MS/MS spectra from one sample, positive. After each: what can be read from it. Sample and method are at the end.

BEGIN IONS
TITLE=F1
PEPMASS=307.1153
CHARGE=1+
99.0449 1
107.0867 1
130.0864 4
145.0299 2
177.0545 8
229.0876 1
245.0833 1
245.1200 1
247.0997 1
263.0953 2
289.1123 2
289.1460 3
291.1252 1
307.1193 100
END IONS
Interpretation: Small ions: 107.0867 C8H11+, 99.0449 C5H7O2+. No formula scored well. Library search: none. RT = 2.2 min

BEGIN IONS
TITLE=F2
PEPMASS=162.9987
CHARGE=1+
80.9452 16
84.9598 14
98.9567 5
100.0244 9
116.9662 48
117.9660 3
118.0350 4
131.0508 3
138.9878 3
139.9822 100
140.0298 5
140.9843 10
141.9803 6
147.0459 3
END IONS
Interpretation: Reads as inorganic or metal-containing ion. Confidence 0.80. RT = 2.2 min

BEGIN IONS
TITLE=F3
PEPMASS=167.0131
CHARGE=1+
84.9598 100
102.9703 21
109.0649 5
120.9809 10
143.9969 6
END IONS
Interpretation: Reads as inorganic or metal-containing ion. Confidence 0.80. RT = 2.1 min

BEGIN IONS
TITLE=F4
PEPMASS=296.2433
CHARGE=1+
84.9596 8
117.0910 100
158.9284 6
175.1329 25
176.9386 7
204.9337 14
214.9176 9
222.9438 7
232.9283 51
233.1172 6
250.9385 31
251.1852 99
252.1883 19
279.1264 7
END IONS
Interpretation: Reads as inorganic or metal-containing ion. This scan alone may not settle the call. Confidence 0.78. RT = 2.4 min

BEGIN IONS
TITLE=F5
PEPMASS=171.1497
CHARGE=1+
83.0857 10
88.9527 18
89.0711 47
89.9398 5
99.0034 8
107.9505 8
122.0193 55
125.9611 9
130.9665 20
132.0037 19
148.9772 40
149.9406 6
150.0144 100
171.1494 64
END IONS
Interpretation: Best ion formula, uncertain: C9H19N2O+. This ion alone may not settle the call. Some main peaks are unassigned, so the spectrum may be mixed. RT = 2.5 min

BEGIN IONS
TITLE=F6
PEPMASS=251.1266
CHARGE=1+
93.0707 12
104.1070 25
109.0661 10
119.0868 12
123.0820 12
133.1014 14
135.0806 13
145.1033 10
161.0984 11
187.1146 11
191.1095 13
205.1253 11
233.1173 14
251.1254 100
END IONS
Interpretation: Small ions: 133.1014 C10H13+, 109.0661 C7H9O+, 104.1070 C5H14NO+, 93.0707 C7H9+. No formula scored well. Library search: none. RT = 2.3 min

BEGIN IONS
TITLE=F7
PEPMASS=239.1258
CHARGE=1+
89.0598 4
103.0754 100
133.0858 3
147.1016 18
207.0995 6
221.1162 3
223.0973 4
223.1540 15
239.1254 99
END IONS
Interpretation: Candidate ion formulas, none certain: C11H20NaO4+ 0.10. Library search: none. RT = 2.1 min

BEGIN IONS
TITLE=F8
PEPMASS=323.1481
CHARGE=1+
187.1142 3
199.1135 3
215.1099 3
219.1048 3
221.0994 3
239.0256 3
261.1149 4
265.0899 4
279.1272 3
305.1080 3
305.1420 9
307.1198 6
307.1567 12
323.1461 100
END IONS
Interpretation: Best ion formula, uncertain: C15H24NaO6+. This scan alone may not settle the call. RT = 2.3 min

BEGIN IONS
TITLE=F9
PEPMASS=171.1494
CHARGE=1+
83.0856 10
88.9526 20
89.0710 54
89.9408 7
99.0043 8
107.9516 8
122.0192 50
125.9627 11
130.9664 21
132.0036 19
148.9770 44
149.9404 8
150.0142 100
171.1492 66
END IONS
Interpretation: Best ion formula, uncertain: C9H19N2O+. The call may need more than this one scan. Some main peaks are unassigned, so the spectrum may be mixed. RT = 2.2 min

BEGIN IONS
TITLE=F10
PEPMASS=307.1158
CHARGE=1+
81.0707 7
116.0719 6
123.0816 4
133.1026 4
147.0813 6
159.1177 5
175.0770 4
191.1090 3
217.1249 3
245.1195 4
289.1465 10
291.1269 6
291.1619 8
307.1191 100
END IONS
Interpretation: Small ions: 123.0816 C8H11O+, 116.0719 C5H10NO2+, 81.0707 C6H9+. No formula scored well. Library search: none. RT = 2.5 min

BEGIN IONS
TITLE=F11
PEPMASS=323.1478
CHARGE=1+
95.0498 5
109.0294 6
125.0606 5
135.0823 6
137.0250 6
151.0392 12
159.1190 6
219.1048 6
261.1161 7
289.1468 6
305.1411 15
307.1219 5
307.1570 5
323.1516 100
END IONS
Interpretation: Small ions: 125.0606 C7H9O2+, 109.0294 C6H5O2+. No formula scored well. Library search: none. RT = 2.5 min

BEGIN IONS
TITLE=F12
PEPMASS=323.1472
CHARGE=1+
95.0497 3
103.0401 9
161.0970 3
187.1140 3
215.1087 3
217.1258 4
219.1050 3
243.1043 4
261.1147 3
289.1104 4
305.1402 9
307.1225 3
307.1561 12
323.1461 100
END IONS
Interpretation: Best ion formula, uncertain: C17H23O6+. The call may need more than this one scan. RT = 2.2 min

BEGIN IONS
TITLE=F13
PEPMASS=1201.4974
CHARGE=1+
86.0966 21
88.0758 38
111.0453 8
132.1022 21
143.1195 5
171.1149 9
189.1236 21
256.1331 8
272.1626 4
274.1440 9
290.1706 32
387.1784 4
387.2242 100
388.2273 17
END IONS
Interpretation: Small ions: 111.0453 C6H7O2+, 88.0758 C4H10NO+, 86.0966 C5H12N+. No formula scored well. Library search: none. RT = 2.1 min

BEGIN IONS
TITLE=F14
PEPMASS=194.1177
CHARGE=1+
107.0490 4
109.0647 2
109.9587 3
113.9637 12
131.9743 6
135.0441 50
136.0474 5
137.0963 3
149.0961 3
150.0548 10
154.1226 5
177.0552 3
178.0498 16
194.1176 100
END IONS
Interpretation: C11H16NO2+; most likely C11H15NO2 as [M+H]+. No structure assigned. Confidence 0.71. RT = 2.3 min.
Assigned peaks: 107.0490: C7H7O+ (C4H9NO lost) | 109.0647: C7H9O+ (C4H7NO lost) | 135.0441: C8H7O2+ (C3H9N lost) | 137.0963: C9H13O+ (C2H3NO lost) | 149.0961: C10H13O+ (CH3NO lost) | 150.0548: C8H8NO2+ (C3H8 lost) | 194.1176: precursor

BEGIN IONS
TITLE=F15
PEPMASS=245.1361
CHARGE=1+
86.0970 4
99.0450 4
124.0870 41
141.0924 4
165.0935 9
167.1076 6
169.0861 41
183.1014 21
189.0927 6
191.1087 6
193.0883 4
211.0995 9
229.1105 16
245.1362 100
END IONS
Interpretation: Best ion formula, uncertain: C10H22NaO5+. RT = 2.2 min

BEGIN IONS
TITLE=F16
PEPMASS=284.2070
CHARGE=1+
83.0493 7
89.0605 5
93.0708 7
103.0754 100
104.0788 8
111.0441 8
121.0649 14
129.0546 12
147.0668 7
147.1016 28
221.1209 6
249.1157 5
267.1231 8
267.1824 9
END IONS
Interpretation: [M+NH4]+ of C12H26O6, probably 2,5,8,11,14,17-Hexaoxaoctadecane, COCCOCCOCCOCCOCCOC. Confidence 0.74. RT = 2.2 min.
Possible structures for C12H26O6 [M+NH4]+ (probability): 2,5,8,11,14,17-Hexaoxaoctadecane, COCCOCCOCCOCCOCCOC: 74% | none of these: 26%
Assigned peaks: 83.0493: C5H7O+ | 89.0605: C4H9O2+ (piece *COCCOC) | 93.0708: C7H9+ | 103.0754: C5H11O2+ (piece *CCOCCOC) | 111.0441: C6H7O2+ | 121.0649: C8H9O+ | 129.0546: C6H9O3+ | 147.1016: C7H15O3+ (piece *CCOCCOCCOC) | 267.1824: C12H27O6+ (NH3 lost)

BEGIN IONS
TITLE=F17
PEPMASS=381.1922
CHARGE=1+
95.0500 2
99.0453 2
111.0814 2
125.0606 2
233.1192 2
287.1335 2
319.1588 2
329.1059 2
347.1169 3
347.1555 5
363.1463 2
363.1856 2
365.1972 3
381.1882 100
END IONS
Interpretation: Small ions: 125.0606 C7H9O2+, 111.0814 C7H11O+, 99.0453 C5H7O2+, 95.0500 C6H7O+. No formula scored well. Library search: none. RT = 2.3 min

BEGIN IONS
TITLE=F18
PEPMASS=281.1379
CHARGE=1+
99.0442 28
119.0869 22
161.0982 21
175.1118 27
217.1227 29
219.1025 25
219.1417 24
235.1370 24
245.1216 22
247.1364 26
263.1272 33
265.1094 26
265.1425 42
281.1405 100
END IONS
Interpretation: Best ion formula, uncertain: C15H21O5+. RT = 2.5 min

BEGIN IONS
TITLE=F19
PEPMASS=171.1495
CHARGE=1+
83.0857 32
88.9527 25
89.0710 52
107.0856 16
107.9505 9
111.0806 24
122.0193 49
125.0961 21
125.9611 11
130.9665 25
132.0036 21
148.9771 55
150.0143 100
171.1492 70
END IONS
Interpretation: Best ion formula, uncertain: C9H19N2O+. The call may need more than this one scan. Some main peaks are unassigned, so the spectrum may be mixed. RT = 2.1 min

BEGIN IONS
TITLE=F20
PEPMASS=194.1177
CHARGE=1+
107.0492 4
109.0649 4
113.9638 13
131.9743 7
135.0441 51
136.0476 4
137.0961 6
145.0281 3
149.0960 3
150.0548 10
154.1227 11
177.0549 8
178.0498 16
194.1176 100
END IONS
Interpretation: C11H16NO2+; most likely C11H15NO2 as [M+H]+. No structure assigned. Confidence 0.70. RT = 2.4 min.
Assigned peaks: 107.0492: C7H7O+ (C4H9NO lost) | 109.0649: C7H9O+ (C4H7NO lost) | 135.0441: C8H7O2+ (C3H9N lost) | 137.0961: C9H13O+ (C2H3NO lost) | 149.0960: C10H13O+ (CH3NO lost) | 150.0548: C8H8NO2+ (C3H8 lost) | 194.1176: precursor

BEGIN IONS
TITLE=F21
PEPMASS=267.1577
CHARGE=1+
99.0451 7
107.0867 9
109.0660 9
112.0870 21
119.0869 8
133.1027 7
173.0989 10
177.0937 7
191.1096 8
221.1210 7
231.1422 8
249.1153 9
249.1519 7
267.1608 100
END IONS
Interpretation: Best ion formula, uncertain: C15H23O4+. RT = 2.1 min

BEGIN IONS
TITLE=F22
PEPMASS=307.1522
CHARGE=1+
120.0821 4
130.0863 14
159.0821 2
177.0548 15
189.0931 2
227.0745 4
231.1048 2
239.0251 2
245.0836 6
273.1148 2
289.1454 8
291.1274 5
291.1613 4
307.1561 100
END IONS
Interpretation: No formula scored well. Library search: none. RT = 2.3 min

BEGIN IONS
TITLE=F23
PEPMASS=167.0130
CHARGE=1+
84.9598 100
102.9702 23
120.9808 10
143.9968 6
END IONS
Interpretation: Reads as inorganic or metal-containing ion. Confidence 0.80. RT = 2.2 min

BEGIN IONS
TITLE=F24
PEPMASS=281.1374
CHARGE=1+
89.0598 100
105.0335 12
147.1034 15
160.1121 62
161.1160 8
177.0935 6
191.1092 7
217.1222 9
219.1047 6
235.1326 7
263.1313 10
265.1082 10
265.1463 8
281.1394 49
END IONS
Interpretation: Best ion formula, uncertain: C15H21O5+. This scan alone may not settle the call. Confidence 0.71. RT = 2.3 min.
Possible structures for C15H20O5 [M+H]+ (probability): C=C1C(=O)OC2C1CCC(C)C1(CCC(=O)O1)C2(C)O: 9% | C=C1C(=O)OC2C1CCC(C)C1(O)CCC(=O)OC21C: 5% | C=C1C(=O)OC2C1CC(O)C1(C)OC1CCC1(C)OC21: 4% | none of these: 82%
Assigned peaks: 89.0598: C4H9O2+ | 105.0335: C7H5O+ | 217.1222: C14H17O2+ (CH2O2 + H2O lost) | 235.1326: C14H19O3+ (CH2O2 lost) | 265.1082: C14H17O5+ (CH4 lost) | 281.1394: precursor

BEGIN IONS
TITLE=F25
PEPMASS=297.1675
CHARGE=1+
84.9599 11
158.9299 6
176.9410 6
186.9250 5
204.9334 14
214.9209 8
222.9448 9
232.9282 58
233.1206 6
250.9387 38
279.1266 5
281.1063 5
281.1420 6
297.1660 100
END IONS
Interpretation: Reads as inorganic or metal-containing ion. Confidence 0.80. RT = 2.1 min

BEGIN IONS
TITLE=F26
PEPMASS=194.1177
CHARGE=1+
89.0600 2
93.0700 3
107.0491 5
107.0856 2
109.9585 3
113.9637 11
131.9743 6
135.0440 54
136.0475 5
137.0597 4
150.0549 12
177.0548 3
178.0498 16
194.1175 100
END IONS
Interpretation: C11H16NO2+; most likely C11H15NO2 as [M+H]+. No structure assigned. Confidence 0.71. RT = 2.2 min.
Assigned peaks: 93.0700: C7H9+ | 107.0491: C7H7O+ (C4H9NO lost) | 107.0856: C8H11+ (C3H5NO2 lost) | 135.0440: C8H7O2+ (C3H9N lost) | 137.0597: C8H9O2+ (C3H7N lost) | 150.0549: C8H8NO2+ (C3H8 lost) | 194.1175: precursor

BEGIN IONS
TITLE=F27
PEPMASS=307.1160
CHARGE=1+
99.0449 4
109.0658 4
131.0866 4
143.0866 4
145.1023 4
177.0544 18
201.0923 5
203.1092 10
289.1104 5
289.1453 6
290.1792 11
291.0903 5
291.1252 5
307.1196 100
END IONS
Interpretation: Small ions: 145.1023 C11H13+, 143.0866 C11H11+, 131.0866 C10H11+, 109.0658 C7H9O+, 99.0449 C5H7O2+. No formula scored well. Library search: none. RT = 2.1 min

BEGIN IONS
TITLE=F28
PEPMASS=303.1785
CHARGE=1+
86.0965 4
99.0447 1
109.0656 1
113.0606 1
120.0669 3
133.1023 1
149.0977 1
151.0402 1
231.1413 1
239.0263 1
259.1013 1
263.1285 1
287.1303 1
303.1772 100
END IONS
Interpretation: Small ions: 133.1023 C10H13+, 113.0606 C6H9O2+, 86.0965 C5H12N+. No formula scored well. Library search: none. RT = 2.3 min

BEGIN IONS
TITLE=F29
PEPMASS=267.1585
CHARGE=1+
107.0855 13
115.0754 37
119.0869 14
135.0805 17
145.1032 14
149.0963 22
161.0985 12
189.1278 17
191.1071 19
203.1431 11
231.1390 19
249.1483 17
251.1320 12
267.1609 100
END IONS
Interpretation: Best ion formula, uncertain: C15H23O4+. This scan alone may not settle the call. Confidence 0.87. RT = 2.3 min.
Assigned peaks: 107.0855: C8H11+ | 115.0754: C6H11O2+ | 119.0869: C9H11+ | 135.0805: C9H11O+ | 149.0963: C10H13O+ | 189.1278: C13H17O+ (C2H6O3 lost) | 191.1071: C12H15O2+ (C3H8O2 lost) | 203.1431: C14H19O+ (CH2O2 + H2O lost) | 231.1390: C15H19O2+ (2 H2O lost) | 249.1483: C15H21O3+ (H2O lost) | 267.1609: precursor

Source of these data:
Organism or sample type: Zea mays
Acquired on: Q-Exactive
Preparation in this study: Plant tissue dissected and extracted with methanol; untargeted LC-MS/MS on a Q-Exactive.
Material: corn plant tissue
Extract: methanol
Treatment: untreated control
Dataset: Corn-Bacillus Interaction V
Accession: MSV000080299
